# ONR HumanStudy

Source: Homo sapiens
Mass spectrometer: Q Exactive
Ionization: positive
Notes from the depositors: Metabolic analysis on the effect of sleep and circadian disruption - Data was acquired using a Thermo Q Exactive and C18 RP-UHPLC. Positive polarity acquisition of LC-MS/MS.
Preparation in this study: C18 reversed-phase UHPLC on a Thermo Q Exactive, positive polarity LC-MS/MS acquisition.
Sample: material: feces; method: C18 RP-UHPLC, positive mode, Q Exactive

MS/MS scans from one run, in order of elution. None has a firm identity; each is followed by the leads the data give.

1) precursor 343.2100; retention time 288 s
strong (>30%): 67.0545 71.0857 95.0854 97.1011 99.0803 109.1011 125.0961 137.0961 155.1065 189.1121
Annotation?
Likely formula C18H30O6 ([M+H]+, ion C18H31O6+). (p = 0.87).
Peak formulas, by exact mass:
- 189.1121 = C9H17O4+ (C9H14O2 lost)
- 155.1065 = C9H15O2+ (C9H16O4 lost)
- 137.0961 = C9H13O+
- 109.1011 = C8H13+
- 99.0803 = C6H11O+
- 97.1011 = C7H13+
- 95.0854 = C7H11+
- 71.0857 = C5H11+
- 67.0545 = C5H7+

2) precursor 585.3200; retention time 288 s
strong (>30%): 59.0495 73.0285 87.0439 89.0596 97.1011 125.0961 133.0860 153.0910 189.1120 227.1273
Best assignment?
Tentative composition C30H49O11+.
Peak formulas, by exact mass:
- 227.1273 = C12H19O4+
- 189.1120 = C9H17O4+
- 153.0910 = C9H13O2+
- 133.0860 = C6H13O3+
- 97.1011 = C7H13+
- 89.0596 = C4H9O2+
- 87.0439 = C4H7O2+
- 73.0285 = C3H5O2+
- 59.0495 = C3H7O+

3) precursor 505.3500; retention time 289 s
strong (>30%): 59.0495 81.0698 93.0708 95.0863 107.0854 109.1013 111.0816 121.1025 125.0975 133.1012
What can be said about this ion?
By mass alone: 133.1012 C10H13+, 121.1025 C9H13+, 111.0816 C7H11O+, 109.1013 C8H13+, 95.0863 C7H11+, 93.0708 C7H9+, 81.0698 C6H9+, 59.0495 C3H7O+. No formula scored well. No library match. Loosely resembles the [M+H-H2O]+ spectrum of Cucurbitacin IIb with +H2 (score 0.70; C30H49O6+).

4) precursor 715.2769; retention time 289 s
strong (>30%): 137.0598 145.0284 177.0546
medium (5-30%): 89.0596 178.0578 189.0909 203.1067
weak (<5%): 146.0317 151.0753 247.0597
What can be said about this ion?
Tentative composition C40H43O12+. Class: Dibenzylbutane lignans. (p = 0.88).
Peak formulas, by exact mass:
- 247.0597 = C13H11O5+
- 203.1067 = C13H15O2+
- 189.0909 = C12H13O2+
- 177.0546 = C10H9O3+
- 151.0753 = C9H11O2+
- 145.0284 = C9H5O2+
- 137.0598 = C8H9O2+
- 89.0596 = C4H9O2+

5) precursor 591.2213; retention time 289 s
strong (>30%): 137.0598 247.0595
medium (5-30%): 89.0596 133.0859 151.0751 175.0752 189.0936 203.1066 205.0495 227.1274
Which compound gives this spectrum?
By mass alone: 89.0596 C4H9O2+. Possible markers: 89.0596 (polyethylene glycol unit). No formula scored well. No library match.

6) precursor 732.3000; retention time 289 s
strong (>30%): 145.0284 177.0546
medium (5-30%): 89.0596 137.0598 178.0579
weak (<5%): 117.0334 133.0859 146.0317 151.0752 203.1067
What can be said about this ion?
Tentatively COc1cc(C=CC(=O)OCC(Cc2ccc(O)c(OC)c2)C(COC(=O)C=Cc2ccc(O)c(OC)c2)Cc2ccc(O)c(OC)c2)ccc1O (C40H42O12, [M+NH4]+). Class: Dibenzylbutane lignans. (p = 0.64).
Peak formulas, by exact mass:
- 177.0546 = C10H9O3+
- 145.0284 = C9H5O2+
- 137.0598 = C8H9O2+
- 89.0596 = C4H9O2+
Structure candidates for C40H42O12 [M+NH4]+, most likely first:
- 0.64 COc1cc(C=CC(=O)OCC(Cc2ccc(O)c(OC)c2)C(COC(=O)C=Cc2ccc(O)c(OC)c2)Cc2ccc(O)c(OC)c2)ccc1O
- 0.07 COc1ccc(C=CC(=O)OCC(Cc2ccc(O)c(OC)c2)C(COC(=O)C=Cc2ccc(O)c(OC)c2)Cc2ccc(O)c(OC)c2)cc1O
- 0.29 other

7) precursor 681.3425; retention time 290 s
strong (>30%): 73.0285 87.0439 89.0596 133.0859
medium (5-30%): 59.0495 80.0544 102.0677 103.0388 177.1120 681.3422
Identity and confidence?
By mass alone: 103.0388 C4H7O3+, 89.0596 C4H9O2+, 87.0439 C4H7O2+, 73.0285 C3H5O2+, 59.0495 C3H7O+. Possible markers: 89.0596 (polyethylene glycol unit). No formula scored well. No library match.

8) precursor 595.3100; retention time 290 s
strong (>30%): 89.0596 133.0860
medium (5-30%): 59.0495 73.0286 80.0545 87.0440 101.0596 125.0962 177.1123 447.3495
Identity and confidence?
Tentative composition C29H48NaO11+. Another ion of the same compound would help confirm this. (p = 0.56).
Peak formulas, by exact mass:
- 177.1123 = C8H17O4+
- 133.0860 = C6H13O3+
- 101.0596 = C5H9O2+
- 89.0596 = C4H9O2+
- 87.0440 = C4H7O2+
- 73.0286 = C3H5O2+
- 59.0495 = C3H7O+

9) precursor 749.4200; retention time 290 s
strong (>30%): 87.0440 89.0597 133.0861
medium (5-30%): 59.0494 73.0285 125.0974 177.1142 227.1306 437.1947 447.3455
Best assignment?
By mass alone: 89.0597 C4H9O2+, 87.0440 C4H7O2+, 73.0285 C3H5O2+, 59.0494 C3H7O+. Possible markers: 89.0597 (polyethylene glycol unit). No formula scored well. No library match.

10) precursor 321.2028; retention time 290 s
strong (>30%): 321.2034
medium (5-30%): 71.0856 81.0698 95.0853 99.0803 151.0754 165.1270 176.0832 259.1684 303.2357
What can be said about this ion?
Tentative composition C17H30NaO4+. (p = 0.56).
Peak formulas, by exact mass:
- 321.2034 = C17H30NaO4+ precursor
- 165.1270 = C11H17O+ (C6H13NaO3 lost)
- 151.0754 = C9H11O2+ (C8H19NaO2 lost)
- 99.0803 = C6H11O+
- 95.0853 = C7H11+
- 81.0698 = C6H9+
- 71.0856 = C5H11+

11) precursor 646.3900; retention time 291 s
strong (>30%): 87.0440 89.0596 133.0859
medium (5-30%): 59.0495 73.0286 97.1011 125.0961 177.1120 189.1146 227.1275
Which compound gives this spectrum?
By mass alone: 97.1011 C7H13+, 89.0596 C4H9O2+, 87.0440 C4H7O2+, 73.0286 C3H5O2+, 59.0495 C3H7O+. Possible markers: 89.0596 (polyethylene glycol unit). No formula scored well. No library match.

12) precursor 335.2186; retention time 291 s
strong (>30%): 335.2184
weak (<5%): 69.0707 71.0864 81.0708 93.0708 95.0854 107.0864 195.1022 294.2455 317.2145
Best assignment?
A weak lead: FA 18:2;O2, C18H32O4, [M+Na]+. (p = 0.52).
Peak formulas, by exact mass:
- 335.2184 = C18H32NaO4+ precursor
- 195.1022 = C11H15O3+ (C7H17NaO lost)
- 107.0864 = C8H11+
- 95.0854 = C7H11+
- 93.0708 = C7H9+
- 81.0708 = C6H9+
- 71.0864 = C5H11+
- 69.0707 = C5H9+

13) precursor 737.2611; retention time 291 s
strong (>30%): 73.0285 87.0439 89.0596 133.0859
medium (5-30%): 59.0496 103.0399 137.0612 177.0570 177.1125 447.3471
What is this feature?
Tentatively COc1cc(C=CC(=O)OCC(Cc2ccc(O)c(OC)c2)C(COC(=O)C=Cc2ccc(O)c(OC)c2)Cc2ccc(O)c(OC)c2)ccc1O (C40H42O12, [M+Na]+). Class: Dibenzylbutane lignans. Another ion of the same compound would help confirm this. (p = 0.53).
Peak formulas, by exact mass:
- 177.1125 = C8H17O4+
- 137.0612 = C8H9O2+
- 133.0859 = C6H13O3+
- 103.0399 = C4H7O3+
- 89.0596 = C4H9O2+
- 87.0439 = C4H7O2+
- 73.0285 = C3H5O2+
- 59.0496 = C3H7O+

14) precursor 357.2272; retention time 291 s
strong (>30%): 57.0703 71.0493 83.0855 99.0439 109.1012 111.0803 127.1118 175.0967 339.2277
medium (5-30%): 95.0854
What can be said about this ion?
By mass alone: 109.1012 C8H13+, 95.0854 C7H11+, 83.0855 C6H11+, 57.0703 C4H9+. No formula scored well. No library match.

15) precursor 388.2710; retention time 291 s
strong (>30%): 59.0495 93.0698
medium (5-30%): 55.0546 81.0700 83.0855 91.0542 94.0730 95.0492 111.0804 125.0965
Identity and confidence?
Likely formula C20H34O6 ([M+NH4]+, ion C20H38NO6+). (p = 0.84).
Peak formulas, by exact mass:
- 111.0804 = C7H11O+
- 95.0492 = C6H7O+
- 93.0698 = C7H9+
- 91.0542 = C7H7+
- 83.0855 = C6H11+
- 81.0700 = C6H9+
- 59.0495 = C3H7O+
- 55.0546 = C4H7+

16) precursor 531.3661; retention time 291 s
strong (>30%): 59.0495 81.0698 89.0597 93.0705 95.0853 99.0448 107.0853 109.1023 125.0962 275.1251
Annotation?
By mass alone: 109.1023 C8H13+, 93.0705 C7H9+, 89.0597 C4H9O2+, 81.0698 C6H9+, 59.0495 C3H7O+. Possible markers: 89.0597 (polyethylene glycol unit). Tentative formulas, best first: C27H51N2O8+ (score 0.08, explains 100%). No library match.

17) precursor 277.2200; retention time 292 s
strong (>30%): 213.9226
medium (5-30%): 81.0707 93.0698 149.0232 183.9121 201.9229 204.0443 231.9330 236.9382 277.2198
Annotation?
No formula scored well. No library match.

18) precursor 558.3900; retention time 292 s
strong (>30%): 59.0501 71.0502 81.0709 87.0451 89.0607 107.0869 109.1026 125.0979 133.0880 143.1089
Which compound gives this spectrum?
By mass alone: 109.1026 C8H13+, 107.0869 C8H11+, 89.0607 C4H9O2+, 87.0451 C4H7O2+, 81.0709 C6H9+, 71.0502 C4H7O+, 59.0501 C3H7O+. Possible markers: 89.0607 (polyethylene glycol unit). No formula scored well. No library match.

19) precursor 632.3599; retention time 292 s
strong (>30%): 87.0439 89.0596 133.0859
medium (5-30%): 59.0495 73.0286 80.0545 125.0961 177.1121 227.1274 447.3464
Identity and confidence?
By mass alone: 89.0596 C4H9O2+, 87.0439 C4H7O2+, 73.0286 C3H5O2+, 59.0495 C3H7O+. Possible markers: 89.0596 (polyethylene glycol unit). No formula scored well. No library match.

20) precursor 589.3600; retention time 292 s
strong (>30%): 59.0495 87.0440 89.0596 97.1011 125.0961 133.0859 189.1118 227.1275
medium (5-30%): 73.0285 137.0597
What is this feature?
Tentative composition C30H53O11+. Another ion of the same compound would help confirm this. (p = 0.70).
Peak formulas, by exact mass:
- 227.1275 = C12H19O4+
- 189.1118 = C9H17O4+
- 137.0597 = C8H9O2+
- 133.0859 = C6H13O3+
- 97.1011 = C7H13+
- 89.0596 = C4H9O2+
- 87.0440 = C4H7O2+
- 73.0285 = C3H5O2+
- 59.0495 = C3H7O+

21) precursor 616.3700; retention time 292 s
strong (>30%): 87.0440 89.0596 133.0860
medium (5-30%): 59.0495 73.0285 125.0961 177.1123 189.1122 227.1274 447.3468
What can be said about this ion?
Tentative composition C31H54NO11+. Another ion of the same compound would help confirm this. (p = 0.64).
Peak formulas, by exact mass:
- 447.3468 = C28H47O4+ (C3H7NO7 lost)
- 227.1274 = C12H19O4+
- 189.1122 = C9H17O4+
- 177.1123 = C8H17O4+
- 133.0860 = C6H13O3+
- 89.0596 = C4H9O2+
- 87.0440 = C4H7O2+
- 73.0285 = C3H5O2+
- 59.0495 = C3H7O+

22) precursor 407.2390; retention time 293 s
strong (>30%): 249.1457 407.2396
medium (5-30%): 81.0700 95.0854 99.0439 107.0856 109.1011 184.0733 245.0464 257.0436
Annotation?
By mass alone: 109.1011 C8H13+, 107.0856 C8H11+, 81.0700 C6H9+. No formula scored well. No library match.

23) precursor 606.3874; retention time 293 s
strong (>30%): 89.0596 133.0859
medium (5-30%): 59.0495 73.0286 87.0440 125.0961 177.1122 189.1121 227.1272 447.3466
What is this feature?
Tentative composition C30H56NO11+.
Peak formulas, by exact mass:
- 447.3466 = C28H47O4+ (C2H9NO7 lost)
- 227.1272 = C12H19O4+
- 189.1121 = C9H17O4+
- 177.1122 = C8H17O4+
- 133.0859 = C6H13O3+
- 89.0596 = C4H9O2+
- 87.0440 = C4H7O2+
- 73.0286 = C3H5O2+
- 59.0495 = C3H7O+

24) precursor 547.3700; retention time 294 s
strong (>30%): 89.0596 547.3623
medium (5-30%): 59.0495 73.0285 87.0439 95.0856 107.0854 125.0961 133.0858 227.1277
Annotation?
By mass alone: 95.0856 C7H11+, 89.0596 C4H9O2+, 87.0439 C4H7O2+, 73.0285 C3H5O2+, 59.0495 C3H7O+. Possible markers: 89.0596 (polyethylene glycol unit). No formula scored well. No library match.

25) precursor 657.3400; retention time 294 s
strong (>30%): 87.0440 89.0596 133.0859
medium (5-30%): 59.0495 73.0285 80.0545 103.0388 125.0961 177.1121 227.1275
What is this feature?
Tentative composition C31H54NaO13+. Another ion of the same compound would help confirm this. (p = 0.66).
Peak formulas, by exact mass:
- 177.1121 = C8H17O4+
- 133.0859 = C6H13O3+
- 103.0388 = C4H7O3+
- 89.0596 = C4H9O2+
- 87.0440 = C4H7O2+
- 73.0285 = C3H5O2+
- 59.0495 = C3H7O+

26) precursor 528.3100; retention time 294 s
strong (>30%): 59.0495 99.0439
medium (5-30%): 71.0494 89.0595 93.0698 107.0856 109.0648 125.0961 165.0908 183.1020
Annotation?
A weak lead: LPE 22:5, C27H46NO7P, [M+H]+. This scan alone may not settle the call. (p = 0.69).
Peak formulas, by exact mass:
- 183.1020 = C10H15O3+
- 165.0908 = C10H13O2+
- 109.0648 = C7H9O+
- 107.0856 = C8H11+
- 99.0439 = C5H7O2+
- 93.0698 = C7H9+
- 71.0494 = C4H7O+
- 59.0495 = C3H7O+

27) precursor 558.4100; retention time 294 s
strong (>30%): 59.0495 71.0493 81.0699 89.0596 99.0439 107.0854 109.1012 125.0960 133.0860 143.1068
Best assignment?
By mass alone: 109.1012 C8H13+, 89.0596 C4H9O2+, 81.0699 C6H9+, 59.0495 C3H7O+. Possible markers: 89.0596 (polyethylene glycol unit). No formula scored well. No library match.

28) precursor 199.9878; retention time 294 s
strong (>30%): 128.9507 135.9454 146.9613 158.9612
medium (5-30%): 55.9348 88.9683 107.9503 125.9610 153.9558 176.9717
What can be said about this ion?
Reads as inorganic or metal-containing ion. (p = 0.80)

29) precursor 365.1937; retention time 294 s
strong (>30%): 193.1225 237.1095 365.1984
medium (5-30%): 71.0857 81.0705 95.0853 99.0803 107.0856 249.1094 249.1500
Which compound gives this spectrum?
By mass alone: 107.0856 C8H11+, 81.0705 C6H9+, 71.0857 C5H11+. Tentative formulas, best first: C18H30NaO6+ (score 0.13, explains 96%). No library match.

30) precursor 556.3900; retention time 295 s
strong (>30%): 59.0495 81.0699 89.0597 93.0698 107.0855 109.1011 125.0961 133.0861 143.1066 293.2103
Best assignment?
By mass alone: 109.1011 C8H13+, 107.0855 C8H11+, 93.0698 C7H9+, 89.0597 C4H9O2+, 81.0699 C6H9+, 59.0495 C3H7O+. Possible markers: 89.0597 (polyethylene glycol unit). No formula scored well. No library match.
